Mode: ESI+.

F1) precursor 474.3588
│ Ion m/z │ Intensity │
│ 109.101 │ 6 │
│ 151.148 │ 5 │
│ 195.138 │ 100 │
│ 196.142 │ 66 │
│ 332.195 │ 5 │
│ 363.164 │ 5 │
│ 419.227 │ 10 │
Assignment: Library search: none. No confident formula. Low-mass fragments fit 151.148 C11H19+, 109.101 C8H13+. tR 28.9 min.

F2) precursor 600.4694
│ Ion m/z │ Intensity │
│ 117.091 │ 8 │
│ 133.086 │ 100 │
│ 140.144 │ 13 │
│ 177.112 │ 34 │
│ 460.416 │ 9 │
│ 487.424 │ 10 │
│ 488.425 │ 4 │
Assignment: Tentatively Polidocanol, CCCCCCCCCCCCOCCOCCOCCOCCOCCOCCOCCOCCOCCO or a related isomer (C30H62O10, [M+NH4]+). Likely class: Organooxygen compounds. Confidence 0.59. tR 16.8 min.
Possible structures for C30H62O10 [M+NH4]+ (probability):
  Polidocanol, CCCCCCCCCCCCOCCOCCOCCOCCOCCOCCOCCOCCOCCO (59%)
  none of these (41%)
Assigned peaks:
  117.091 C6H13O2+
  133.086 C6H13O3+
  177.112 C8H17O4+

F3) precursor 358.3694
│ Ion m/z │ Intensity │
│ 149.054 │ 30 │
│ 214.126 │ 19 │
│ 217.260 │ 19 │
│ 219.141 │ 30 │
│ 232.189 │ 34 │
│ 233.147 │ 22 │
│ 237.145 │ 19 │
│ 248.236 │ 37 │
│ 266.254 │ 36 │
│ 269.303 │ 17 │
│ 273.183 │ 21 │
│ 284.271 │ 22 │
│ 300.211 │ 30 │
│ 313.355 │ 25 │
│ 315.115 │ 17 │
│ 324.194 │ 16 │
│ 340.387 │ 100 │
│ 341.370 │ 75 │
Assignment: Tentative composition C22H48NO2+. tR 30.8 min.

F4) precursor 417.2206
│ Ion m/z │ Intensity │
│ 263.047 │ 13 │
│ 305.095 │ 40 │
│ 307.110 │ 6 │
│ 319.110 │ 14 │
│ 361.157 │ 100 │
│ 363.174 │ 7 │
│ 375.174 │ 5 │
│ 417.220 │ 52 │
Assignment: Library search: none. Ranked ion formulas (unconfirmed): C24H34O4P+ (85% of fragment height). Neutral losses: C4H8 to 361.157. tR 28.8 min.

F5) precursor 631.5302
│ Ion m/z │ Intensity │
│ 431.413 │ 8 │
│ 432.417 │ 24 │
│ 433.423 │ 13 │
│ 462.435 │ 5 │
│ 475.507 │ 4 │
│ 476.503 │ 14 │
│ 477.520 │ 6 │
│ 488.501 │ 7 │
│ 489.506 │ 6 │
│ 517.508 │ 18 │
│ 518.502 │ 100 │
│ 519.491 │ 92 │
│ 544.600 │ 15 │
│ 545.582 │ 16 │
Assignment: Reads as inorganic or metal-containing ion. Confidence 0.65. tR 34.6 min.

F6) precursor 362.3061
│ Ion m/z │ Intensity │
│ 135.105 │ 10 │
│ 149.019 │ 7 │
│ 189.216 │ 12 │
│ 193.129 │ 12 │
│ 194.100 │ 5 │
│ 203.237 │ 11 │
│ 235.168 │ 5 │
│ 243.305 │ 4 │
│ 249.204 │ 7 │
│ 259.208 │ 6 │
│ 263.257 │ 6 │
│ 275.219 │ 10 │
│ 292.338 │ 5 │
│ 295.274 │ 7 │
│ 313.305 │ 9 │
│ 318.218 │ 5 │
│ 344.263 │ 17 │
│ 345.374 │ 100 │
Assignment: Tentative composition C23H40NO2+. Much of the strong signal is not assigned to this ion. tR 33.6 min.

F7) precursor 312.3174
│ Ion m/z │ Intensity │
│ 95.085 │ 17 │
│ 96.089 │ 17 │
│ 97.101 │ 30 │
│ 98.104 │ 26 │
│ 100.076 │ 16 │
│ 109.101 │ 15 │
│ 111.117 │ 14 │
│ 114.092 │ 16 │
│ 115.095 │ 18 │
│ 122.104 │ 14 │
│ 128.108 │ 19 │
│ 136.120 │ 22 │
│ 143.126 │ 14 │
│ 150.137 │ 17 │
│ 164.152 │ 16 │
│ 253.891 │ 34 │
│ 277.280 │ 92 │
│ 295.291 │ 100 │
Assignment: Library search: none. No confident formula. Neutral losses: NH3 to 295.291, H2O + NH3 to 277.280. Low-mass fragments fit 111.117 C8H15+, 109.101 C8H13+, 100.076 C5H10NO+, 97.101 C7H13+, 95.085 C7H11+. tR 30.1 min.

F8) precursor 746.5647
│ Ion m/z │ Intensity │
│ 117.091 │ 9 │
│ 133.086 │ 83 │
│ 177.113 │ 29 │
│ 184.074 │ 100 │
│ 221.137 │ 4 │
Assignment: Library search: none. No confident formula. Low-mass fragments fit 133.086 C6H13O3+, 117.091 C6H13O2+. Often a marker: 133.086 (polyethylene glycol unit); isomers are possible. tR 19.3 min.

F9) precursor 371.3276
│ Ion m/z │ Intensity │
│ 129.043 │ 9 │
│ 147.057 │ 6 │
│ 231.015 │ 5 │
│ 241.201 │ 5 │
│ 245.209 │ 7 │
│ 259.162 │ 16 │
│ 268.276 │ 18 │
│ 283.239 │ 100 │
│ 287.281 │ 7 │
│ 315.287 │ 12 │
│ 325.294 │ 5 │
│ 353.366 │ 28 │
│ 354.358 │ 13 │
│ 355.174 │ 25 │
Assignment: Tentative composition C21H43N2O3+. Confidence 0.59. tR 23.3 min.
Assigned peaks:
  283.239 C16H31N2O2+

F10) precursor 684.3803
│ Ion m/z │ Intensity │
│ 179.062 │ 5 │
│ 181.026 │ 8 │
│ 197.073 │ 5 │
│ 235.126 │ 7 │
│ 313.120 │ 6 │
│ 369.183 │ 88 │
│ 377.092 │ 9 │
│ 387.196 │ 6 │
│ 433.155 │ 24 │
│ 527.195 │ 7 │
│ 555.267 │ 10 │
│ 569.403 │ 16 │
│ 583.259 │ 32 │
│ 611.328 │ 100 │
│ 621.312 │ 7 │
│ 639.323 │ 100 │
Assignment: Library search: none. Ranked ion formulas (unconfirmed): C35H60NO8P2+ (97% of fragment height). Neutral losses: C2H7N to 639.323. tR 20.5 min.

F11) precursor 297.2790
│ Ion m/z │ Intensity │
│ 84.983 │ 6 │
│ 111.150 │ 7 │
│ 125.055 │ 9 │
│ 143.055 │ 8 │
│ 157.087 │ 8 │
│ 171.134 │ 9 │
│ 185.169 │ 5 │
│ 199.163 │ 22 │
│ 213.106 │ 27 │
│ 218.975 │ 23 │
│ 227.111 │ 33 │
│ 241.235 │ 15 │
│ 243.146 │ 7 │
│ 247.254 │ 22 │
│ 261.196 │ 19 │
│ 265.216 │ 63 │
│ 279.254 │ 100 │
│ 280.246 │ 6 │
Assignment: Tentative composition C19H37O2+. This scan alone may not settle the call. Much of the strong signal is not assigned to this ion. tR 24.8 min.

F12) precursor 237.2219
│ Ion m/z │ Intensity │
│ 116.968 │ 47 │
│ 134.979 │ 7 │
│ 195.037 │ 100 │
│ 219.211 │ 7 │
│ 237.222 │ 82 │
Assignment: Composition C16H29O+; not identified further. Much of the strong signal is not assigned to this ion. tR 19.0 min.

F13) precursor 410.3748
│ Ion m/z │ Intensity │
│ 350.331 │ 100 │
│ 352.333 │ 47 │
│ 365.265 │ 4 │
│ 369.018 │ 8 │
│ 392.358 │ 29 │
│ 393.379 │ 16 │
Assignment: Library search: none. Ranked ion formulas (unconfirmed): C24H48N3O2+ (36% of fragment height). tR 20.8 min.

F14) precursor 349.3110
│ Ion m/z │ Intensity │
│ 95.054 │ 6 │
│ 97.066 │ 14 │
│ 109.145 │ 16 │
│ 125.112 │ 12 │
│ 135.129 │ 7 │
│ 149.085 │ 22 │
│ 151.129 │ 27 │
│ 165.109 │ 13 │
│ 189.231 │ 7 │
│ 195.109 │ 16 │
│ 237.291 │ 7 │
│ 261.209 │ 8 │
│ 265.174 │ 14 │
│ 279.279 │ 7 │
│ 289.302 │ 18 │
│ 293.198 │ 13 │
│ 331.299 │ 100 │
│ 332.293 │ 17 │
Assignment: Tentative composition C23H41O2+. Much of the strong signal is not assigned to this ion. tR 17.2 min.

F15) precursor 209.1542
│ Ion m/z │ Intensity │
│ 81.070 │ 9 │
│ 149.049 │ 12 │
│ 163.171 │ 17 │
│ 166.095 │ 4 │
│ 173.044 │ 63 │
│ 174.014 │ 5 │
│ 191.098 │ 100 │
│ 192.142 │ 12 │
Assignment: Composition C13H21O2+; not identified further. This scan alone may not settle the call. Much of the strong signal is not assigned to this ion. tR 27.8 min.

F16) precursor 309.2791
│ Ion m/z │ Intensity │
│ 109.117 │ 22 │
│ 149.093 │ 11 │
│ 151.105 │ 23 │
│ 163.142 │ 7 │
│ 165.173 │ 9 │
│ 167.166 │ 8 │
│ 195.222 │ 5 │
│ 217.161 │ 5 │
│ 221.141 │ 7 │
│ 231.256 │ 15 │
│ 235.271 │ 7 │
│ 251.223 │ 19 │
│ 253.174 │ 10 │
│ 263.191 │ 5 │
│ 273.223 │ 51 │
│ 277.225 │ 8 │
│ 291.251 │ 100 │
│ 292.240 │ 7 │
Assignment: Composition C20H37O2+; not identified further. This scan alone may not settle the call. Much of the strong signal is not assigned to this ion. tR 18.0 min.

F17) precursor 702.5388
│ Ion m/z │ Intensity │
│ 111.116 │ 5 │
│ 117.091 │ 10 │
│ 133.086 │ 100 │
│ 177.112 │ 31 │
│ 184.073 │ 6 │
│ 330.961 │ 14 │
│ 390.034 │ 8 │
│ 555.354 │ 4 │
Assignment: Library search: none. No confident formula. Low-mass fragments fit 133.086 C6H13O3+, 117.091 C6H13O2+. Often a marker: 133.086 (polyethylene glycol unit); isomers are possible. tR 19.5 min.

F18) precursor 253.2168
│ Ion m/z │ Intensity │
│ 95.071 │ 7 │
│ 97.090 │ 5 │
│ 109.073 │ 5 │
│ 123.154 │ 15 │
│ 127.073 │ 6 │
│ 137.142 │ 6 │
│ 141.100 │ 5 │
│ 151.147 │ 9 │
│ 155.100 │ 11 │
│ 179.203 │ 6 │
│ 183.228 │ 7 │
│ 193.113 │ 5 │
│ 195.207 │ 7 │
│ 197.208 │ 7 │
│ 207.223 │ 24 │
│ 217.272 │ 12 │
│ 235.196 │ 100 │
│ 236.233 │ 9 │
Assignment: Composition C16H29O2+; not identified further. This scan alone may not settle the call. Much of the strong signal is not assigned to this ion. tR 17.5 min.

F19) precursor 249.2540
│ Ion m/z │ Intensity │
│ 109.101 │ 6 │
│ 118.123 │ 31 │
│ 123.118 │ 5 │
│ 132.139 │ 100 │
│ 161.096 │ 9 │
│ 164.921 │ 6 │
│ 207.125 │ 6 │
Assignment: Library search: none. No confident formula. Low-mass fragments fit 132.139 C7H18NO+, 118.123 C6H16NO+. tR 25.7 min.

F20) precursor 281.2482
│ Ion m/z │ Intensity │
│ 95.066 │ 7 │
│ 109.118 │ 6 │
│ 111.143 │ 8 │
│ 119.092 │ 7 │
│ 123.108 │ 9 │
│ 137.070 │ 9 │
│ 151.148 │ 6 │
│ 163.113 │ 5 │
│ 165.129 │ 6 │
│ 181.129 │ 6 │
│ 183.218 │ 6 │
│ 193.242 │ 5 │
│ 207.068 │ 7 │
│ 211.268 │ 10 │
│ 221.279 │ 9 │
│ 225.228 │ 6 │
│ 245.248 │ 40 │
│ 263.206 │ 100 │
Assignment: Tentative composition C18H33O2+. Much of the strong signal is not assigned to this ion. tR 19.5 min.

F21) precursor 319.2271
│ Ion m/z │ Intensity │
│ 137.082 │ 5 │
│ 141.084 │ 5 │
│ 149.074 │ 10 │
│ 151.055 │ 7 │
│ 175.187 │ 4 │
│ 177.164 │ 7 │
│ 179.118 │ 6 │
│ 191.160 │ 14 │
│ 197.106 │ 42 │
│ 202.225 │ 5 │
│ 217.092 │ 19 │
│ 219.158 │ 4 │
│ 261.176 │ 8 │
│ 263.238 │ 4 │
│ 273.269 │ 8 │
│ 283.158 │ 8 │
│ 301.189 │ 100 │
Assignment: Tentative composition C20H31O3+. Much of the strong signal is not assigned to this ion. tR 15.9 min.

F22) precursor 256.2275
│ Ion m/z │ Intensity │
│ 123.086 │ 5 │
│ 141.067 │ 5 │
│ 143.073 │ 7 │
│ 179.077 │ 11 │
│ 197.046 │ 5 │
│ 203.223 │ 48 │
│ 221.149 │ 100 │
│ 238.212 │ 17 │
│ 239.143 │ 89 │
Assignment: Tentative composition C15H30NO2+. Much of the strong signal is not assigned to this ion. tR 34.1 min.

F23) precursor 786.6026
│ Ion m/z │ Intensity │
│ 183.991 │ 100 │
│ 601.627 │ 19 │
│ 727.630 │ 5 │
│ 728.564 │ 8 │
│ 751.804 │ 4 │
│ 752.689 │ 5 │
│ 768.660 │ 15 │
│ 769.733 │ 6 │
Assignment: Tentative composition C44H85NO8P+. tR 32.6 min.

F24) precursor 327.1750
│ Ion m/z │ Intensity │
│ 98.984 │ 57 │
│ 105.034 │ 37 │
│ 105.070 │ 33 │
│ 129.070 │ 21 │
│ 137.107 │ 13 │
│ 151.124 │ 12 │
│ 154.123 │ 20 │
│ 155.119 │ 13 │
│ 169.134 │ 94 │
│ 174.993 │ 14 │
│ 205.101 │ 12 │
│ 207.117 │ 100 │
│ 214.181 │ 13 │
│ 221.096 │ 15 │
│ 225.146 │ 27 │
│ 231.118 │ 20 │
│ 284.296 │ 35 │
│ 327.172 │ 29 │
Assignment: Tentative composition C24H23O+. tR 16.6 min.

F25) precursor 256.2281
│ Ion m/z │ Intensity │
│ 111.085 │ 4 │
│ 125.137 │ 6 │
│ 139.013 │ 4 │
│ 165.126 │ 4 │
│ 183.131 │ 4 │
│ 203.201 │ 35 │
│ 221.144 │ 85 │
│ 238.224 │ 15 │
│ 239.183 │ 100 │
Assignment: Composition C15H30NO2+; not identified further. This scan alone may not settle the call. Much of the strong signal is not assigned to this ion. tR 26.0 min.

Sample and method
Organism: Homo sapiens
Mass spectrometer: LTQ Orbitrap Velos
Treatment: mock infection (no virus)
Material: primary lung fibroblasts
Time: 48 h
Method: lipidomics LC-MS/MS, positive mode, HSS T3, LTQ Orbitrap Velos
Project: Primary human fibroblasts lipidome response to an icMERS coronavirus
